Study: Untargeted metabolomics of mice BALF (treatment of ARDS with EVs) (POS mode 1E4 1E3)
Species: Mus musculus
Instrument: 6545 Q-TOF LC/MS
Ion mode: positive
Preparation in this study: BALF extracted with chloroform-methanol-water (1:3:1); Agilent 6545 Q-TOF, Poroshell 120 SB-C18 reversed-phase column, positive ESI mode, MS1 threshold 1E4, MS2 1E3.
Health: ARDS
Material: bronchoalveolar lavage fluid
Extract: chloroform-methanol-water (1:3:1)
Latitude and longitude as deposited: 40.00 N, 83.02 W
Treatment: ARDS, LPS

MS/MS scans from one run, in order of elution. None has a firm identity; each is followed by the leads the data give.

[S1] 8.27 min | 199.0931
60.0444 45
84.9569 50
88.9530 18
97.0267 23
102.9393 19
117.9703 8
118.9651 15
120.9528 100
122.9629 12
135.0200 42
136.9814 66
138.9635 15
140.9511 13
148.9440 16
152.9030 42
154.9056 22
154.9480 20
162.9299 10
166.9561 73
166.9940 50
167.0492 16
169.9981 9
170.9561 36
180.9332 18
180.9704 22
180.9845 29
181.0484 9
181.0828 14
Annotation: Neutral losses: H2O to 181.0828.

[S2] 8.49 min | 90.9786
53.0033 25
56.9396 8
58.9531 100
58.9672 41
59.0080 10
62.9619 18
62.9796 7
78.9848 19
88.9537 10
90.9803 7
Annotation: Likely inorganic or metal-containing ion.

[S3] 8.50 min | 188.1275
55.0167 11 C3H3O+
55.0517 72
57.0684 13 C4H9+
61.0385 20
67.0549 8 C5H7+
77.0366 11
79.0534 12 C6H7+
83.0838 36
85.0259 18
93.0690 8 C7H9+ loss of C2H9NO3
97.1007 60 C7H13+ loss of C2H5NO3
107.0848 100 C8H11+ loss of CH7NO3
118.9249 9
124.1093 32
124.9637 10
125.0949 97 C8H13O+ loss of CH5NO2
128.9868 23
132.8985 16
134.9391 51
135.0786 66 C9H11O+ loss of 2 H2O + NH3
139.9818 17
142.1210 79 C8H16NO+ loss of CH2O2
146.9585 18
152.1066 98 C9H14NO+ loss of 2 H2O
152.9730 10
153.0897 19 C9H13O2+ loss of H2O + NH3
160.0755 11
170.1156 38 C9H16NO2+ loss of H2O
Annotation: C9H18NO3+; most likely C9H17NO3 as [M+H]+. No structure assigned.

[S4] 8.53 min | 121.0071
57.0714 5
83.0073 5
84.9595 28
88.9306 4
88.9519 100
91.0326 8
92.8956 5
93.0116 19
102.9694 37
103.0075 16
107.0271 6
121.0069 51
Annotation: Likely inorganic or metal-containing ion.

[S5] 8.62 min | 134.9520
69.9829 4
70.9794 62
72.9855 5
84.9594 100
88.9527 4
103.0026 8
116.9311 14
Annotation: Likely inorganic or metal-containing ion.

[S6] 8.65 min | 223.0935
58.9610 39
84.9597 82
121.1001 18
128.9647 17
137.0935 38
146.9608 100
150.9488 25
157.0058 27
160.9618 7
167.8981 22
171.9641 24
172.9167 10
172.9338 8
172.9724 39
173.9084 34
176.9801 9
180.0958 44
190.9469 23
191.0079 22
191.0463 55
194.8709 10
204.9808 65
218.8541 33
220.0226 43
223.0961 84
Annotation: Neutral losses: C3H2O3 to 137.0935.

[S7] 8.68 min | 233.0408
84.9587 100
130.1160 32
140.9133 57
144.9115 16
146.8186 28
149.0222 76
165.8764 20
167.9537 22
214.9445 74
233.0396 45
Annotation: Best ion formula, uncertain: C10H10NaO5+. Another ion of the same compound would help confirm this. Much of the strong signal is not assigned to this ion.

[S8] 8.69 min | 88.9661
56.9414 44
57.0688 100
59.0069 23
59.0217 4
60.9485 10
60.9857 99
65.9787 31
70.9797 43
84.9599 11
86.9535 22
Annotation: Likely inorganic or metal-containing ion.

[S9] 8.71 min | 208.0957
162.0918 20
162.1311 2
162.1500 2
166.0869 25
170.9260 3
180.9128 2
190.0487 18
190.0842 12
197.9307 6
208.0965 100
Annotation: Best ion formula, uncertain: C11H14NO3+. This spectrum alone may not be enough to confirm it.

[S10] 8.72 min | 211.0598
149.0224 100 C8H5O3+ loss of C2H6O2
151.1092 8
178.9572 11
178.9799 11
192.9672 14
193.0483 23 C10H9O4+ loss of H2O
193.0755 4
194.9242 12
211.0604 88 precursor
Annotation: Best ion formula, uncertain: C10H11O5+. This scan alone may not settle the call.
Possible structures for C10H10O5 [M+H]+ (probability): O=C(O)c1ccccc1C(=O)OCCO (0.09) | 4-[(2-hydroxyethoxy)carbonyl]benzoic acid, O=C(O)c1ccc(C(=O)OCCO)cc1 (0.06) | something else (0.85)

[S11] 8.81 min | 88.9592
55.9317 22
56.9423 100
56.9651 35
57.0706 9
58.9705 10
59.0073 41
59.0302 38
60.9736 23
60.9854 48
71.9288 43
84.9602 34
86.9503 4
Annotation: Likely inorganic or metal-containing ion.

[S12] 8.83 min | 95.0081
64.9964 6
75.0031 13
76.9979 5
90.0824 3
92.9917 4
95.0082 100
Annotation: Neutral losses: H2O to 76.9979, CH2O to 64.9964.

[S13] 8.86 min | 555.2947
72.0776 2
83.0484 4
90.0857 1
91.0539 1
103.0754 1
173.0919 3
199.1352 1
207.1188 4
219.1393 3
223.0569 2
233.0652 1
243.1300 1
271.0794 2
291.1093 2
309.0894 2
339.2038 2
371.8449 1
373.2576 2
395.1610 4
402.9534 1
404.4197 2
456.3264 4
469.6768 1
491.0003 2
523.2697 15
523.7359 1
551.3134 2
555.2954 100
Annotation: Neutral losses: CH4O to 523.2697.

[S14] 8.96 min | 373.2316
100.0743 3
100.1138 9
111.0434 5 C6H7O2+
128.0705 3
147.1143 5
182.1535 12 C11H20NO+
210.1483 100 C12H20NO2+
227.1734 14 C12H23N2O2+
228.1584 27 C12H22NO3+
233.9347 4
245.1863 4
293.2138 4
316.8189 4
337.2115 13 C18H29N2O4+ loss of 2 H2O
355.1159 6
355.2198 10 C18H31N2O5+ loss of H2O
Annotation: Tentatively O=C(O)CCCCC(=O)NCCCCCCNC(=O)CCCCC(=O)O (C18H32N2O6, [M+H]+).
Possible structures for C18H32N2O6 [M+H]+ (probability): O=C(O)CCCCC(=O)NCCCCCCNC(=O)CCCCC(=O)O (0.65) | CC1(C)OC(=O)N(CCCCCCN2C(=O)OC(C)(C)C2(C)O)C1(C)O (0.04) | something else (0.31)

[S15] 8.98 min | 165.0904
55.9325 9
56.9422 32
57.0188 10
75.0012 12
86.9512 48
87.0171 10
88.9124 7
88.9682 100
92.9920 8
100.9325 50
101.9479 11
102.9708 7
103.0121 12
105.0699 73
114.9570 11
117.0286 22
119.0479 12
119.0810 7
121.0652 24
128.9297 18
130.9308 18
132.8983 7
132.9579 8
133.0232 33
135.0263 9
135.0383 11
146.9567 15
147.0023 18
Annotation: C10H13O2+; most likely C10H12O2 as [M+H]+. No structure assigned. Much of the strong signal is not assigned to this ion.

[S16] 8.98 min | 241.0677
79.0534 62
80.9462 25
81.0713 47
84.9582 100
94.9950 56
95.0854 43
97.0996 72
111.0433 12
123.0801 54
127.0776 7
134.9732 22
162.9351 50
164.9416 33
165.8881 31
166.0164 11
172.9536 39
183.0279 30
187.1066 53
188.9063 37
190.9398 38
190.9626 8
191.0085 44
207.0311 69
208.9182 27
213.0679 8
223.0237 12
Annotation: No confident match or formula.

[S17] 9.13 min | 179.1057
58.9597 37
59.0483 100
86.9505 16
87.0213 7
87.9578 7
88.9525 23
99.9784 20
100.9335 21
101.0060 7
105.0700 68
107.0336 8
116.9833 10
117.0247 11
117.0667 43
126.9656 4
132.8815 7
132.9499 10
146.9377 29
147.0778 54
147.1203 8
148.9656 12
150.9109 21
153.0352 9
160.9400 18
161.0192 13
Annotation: C11H15O2+; most likely C11H14O2 as [M+H]+. No structure assigned. Much of the strong signal is not assigned to this ion.

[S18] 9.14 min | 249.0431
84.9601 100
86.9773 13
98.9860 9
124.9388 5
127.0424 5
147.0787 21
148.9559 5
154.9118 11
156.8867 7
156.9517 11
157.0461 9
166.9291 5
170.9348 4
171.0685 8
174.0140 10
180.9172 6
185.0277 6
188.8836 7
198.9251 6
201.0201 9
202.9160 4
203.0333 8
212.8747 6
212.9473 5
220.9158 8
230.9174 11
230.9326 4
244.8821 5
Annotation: Best ion formula, uncertain: C10H15ClO3P+.

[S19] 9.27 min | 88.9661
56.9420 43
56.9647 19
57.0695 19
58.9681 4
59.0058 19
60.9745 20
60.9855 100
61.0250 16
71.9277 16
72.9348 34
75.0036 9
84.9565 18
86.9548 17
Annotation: Likely inorganic or metal-containing ion.
